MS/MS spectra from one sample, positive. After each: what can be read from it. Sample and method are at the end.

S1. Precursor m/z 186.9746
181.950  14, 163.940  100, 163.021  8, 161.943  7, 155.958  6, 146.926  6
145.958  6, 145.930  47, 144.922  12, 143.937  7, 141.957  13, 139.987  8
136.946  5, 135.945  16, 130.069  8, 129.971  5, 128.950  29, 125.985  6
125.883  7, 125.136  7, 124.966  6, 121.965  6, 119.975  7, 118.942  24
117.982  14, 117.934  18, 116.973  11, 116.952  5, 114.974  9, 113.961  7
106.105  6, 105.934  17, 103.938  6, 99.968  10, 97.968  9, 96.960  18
Reads as inorganic or metal-containing ion. Confidence 0.80. Elutes at 0.8 min.

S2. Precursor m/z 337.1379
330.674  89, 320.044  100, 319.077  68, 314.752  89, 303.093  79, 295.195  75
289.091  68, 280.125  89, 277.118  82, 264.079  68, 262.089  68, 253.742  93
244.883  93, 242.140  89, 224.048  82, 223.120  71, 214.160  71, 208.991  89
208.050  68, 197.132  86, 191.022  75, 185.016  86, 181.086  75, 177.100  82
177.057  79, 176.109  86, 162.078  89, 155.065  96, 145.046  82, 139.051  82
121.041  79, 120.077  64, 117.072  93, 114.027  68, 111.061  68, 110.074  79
Ion formula probably C19H22NaO4+. Another ion of the same compound would help confirm this. Elutes at 1.1 min.

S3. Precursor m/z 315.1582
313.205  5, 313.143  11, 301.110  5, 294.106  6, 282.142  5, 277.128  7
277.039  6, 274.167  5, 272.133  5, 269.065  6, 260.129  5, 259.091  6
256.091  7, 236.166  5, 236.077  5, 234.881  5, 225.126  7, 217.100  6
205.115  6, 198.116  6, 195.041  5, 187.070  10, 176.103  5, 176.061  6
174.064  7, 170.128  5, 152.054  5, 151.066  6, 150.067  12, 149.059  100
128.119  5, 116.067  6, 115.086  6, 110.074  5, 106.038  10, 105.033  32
Ion formula probably C19H23O4+. This scan alone may not settle the call. Confidence 0.65. Elutes at 1.7 min.
Structure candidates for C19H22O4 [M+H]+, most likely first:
  2-(4-butoxyphenoxy)ethyl benzoate, CCCCOc1ccc(OCCOC(=O)c2ccccc2)cc1, p=8%
  2-[1-(4-ethylphenoxy)ethoxy]ethyl benzoate, CCc1ccc(OC(C)OCCOC(=O)c2ccccc2)cc1, p=3%
  2-[2-(1-phenylethoxy)ethoxy]ethyl benzoate, CC(OCCOCCOC(=O)c1ccccc1)c1ccccc1, p=3%
  none of these, p=86%
Peak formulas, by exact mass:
  105.033 = C7H5O+
  149.059 = C9H9O2+
  217.100 = C17H13+
  225.126 = C16H17O+

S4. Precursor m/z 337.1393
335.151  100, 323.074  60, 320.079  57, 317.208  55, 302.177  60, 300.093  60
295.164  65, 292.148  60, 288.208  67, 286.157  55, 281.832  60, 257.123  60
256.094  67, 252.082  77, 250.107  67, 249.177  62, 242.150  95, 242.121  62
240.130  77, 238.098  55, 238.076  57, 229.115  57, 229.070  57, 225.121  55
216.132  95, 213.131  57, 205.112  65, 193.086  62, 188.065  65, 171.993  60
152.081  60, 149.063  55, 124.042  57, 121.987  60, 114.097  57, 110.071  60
Ion formula probably C19H22NaO4+. Another ion of the same compound would help confirm this. Elutes at 2.3 min.

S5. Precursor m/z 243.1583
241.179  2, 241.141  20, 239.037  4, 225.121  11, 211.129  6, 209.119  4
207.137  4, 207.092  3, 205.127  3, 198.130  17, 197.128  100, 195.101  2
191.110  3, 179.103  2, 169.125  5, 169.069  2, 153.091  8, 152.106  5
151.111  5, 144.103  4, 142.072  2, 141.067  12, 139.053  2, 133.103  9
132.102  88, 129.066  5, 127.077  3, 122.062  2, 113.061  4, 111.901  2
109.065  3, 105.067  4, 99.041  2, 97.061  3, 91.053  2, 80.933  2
Ion formula probably C13H23O4+. Another ion of the same compound would help confirm this. Much of the strong signal is not assigned to this ion. Elutes at 2.4 min.

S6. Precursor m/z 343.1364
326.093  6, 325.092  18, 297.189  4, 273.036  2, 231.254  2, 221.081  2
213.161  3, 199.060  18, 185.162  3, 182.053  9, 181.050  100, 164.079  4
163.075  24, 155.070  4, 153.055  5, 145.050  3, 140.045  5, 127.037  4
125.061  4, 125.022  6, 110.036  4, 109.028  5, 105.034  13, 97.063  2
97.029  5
Ion formula probably C17H19N4O4+. This scan alone may not settle the call. Confidence 0.59. Elutes at 2.8 min.
Peak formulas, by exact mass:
  97.029 = C5H5O2+
  105.034 = C7H5O+
  109.028 = C6H5O2+
  125.022 = C6H5O3+
  140.045 = C5H6N3O2+
  153.055 = C8H9O3+
  155.070 = C8H11O3+
  163.075 = C10H11O2+
  199.060 = C10H7N4O+

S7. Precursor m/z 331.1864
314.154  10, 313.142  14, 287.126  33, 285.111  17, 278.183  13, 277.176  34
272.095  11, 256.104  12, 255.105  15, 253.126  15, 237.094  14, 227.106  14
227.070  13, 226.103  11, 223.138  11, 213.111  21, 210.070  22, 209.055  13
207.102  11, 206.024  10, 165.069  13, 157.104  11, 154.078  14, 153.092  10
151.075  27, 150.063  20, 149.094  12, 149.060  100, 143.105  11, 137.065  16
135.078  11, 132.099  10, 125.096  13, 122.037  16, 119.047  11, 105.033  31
Ion formula probably C20H27O4+. This scan alone may not settle the call. Confidence 0.67. Elutes at 3.3 min.
Peak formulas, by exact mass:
  105.033 = C7H5O+
  119.047 = C8H7O+
  125.096 = C8H13O+
  135.078 = C9H11O+
  143.105 = C8H15O2+
  149.060 = C9H9O2+
  149.094 = C10H13O+
  151.075 = C9H11O2+
  153.092 = C9H13O2+
  165.069 = C13H9+
  207.102 = C12H15O3+
  213.111 = C11H17O4+
  227.106 = C15H15O2+
  277.176 = C17H25O3+
  287.126 = C17H19O4+

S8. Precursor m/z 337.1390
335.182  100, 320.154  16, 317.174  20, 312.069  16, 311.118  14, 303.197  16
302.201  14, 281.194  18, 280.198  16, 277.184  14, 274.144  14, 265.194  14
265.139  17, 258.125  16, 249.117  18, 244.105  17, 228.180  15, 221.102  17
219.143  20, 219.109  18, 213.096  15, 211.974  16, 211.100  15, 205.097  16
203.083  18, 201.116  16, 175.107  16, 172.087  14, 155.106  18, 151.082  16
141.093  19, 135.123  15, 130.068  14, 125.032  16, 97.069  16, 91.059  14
Ion formula probably C19H22NaO4+. Another ion of the same compound would help confirm this. Elutes at 3.5 min.

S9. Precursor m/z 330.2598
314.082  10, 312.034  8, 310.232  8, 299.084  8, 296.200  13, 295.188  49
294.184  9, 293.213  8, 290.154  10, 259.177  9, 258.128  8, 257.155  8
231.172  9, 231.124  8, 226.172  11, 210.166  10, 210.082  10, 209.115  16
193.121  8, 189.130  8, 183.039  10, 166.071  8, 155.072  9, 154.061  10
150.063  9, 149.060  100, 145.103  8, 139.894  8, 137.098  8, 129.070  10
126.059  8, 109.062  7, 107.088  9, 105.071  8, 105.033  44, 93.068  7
Ion formula probably C18H36NO4+. This scan alone may not settle the call. Confidence 0.65. Elutes at 3.8 min.
Peak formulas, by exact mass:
  93.068 = C7H9+
  105.033 = C7H5O+
  109.062 = C7H9O+
  129.070 = C10H9+
  149.060 = C9H9O2+
  231.172 = C16H23O+

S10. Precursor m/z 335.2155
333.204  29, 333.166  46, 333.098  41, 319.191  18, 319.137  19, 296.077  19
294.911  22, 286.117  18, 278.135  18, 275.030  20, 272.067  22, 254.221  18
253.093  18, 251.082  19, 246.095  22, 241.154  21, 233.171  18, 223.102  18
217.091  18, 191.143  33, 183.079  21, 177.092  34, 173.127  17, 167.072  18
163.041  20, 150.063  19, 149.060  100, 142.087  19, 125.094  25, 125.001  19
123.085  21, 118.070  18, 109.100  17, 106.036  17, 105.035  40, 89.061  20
Ion formula probably C18H32NaO4+. Another ion of the same compound would help confirm this. Elutes at 3.8 min.

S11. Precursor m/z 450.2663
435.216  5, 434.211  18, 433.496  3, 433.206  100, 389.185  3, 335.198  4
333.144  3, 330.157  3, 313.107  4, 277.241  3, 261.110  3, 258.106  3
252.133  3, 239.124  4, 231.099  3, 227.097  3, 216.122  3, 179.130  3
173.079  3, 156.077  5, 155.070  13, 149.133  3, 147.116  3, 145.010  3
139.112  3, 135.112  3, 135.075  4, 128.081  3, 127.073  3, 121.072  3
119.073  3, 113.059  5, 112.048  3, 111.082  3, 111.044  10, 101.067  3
Ion formula probably C21H40NO9+. This scan alone may not settle the call. Much of the strong signal is not assigned to this ion. Elutes at 4.1 min.

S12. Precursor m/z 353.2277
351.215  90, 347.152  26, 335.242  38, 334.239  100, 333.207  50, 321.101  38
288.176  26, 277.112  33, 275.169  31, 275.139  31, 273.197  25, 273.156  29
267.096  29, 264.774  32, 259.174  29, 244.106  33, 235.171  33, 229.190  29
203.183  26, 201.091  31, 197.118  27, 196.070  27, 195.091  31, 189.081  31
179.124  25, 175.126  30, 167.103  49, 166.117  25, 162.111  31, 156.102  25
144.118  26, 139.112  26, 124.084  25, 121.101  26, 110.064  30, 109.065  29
Ion formula probably C18H34NaO5+. Another ion of the same compound would help confirm this. Elutes at 4.7 min.

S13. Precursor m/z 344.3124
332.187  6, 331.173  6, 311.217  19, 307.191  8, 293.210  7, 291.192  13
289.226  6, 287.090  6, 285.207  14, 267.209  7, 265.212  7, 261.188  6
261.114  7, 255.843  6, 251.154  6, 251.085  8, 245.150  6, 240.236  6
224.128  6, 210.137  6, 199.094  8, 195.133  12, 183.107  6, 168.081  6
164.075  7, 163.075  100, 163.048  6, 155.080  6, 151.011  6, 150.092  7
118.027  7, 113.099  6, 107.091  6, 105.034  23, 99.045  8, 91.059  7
Ion formula probably C20H42NO3+. This scan alone may not settle the call. Elutes at 4.9 min.

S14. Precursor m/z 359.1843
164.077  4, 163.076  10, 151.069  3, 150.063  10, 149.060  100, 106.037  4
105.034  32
Ion formula probably C21H27O5+. This scan alone may not settle the call. Confidence 0.86. Elutes at 5.4 min.
Peak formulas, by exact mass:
  105.034 = C7H5O+
  149.060 = C9H9O2+
  163.076 = C10H11O2+

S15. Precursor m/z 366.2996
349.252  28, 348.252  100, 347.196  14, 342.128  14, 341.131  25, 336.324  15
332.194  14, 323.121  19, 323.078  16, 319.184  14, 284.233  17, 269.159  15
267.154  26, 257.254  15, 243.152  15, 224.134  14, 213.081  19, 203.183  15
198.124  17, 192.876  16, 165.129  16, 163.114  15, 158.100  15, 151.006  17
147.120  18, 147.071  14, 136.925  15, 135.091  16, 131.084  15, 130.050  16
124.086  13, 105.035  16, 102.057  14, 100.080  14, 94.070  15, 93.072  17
Ion formula probably C22H40NO3+. Elutes at 5.5 min.

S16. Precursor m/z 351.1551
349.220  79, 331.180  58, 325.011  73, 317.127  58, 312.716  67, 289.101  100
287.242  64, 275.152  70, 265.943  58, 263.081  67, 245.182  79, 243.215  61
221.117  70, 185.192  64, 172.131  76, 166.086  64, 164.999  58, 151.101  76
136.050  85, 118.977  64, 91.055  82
Ion formula probably C20H24NaO4+. Another ion of the same compound would help confirm this. Elutes at 5.7 min.

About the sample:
Source: Homo sapiens
Instrument: maXis
Material: skin swab
Project: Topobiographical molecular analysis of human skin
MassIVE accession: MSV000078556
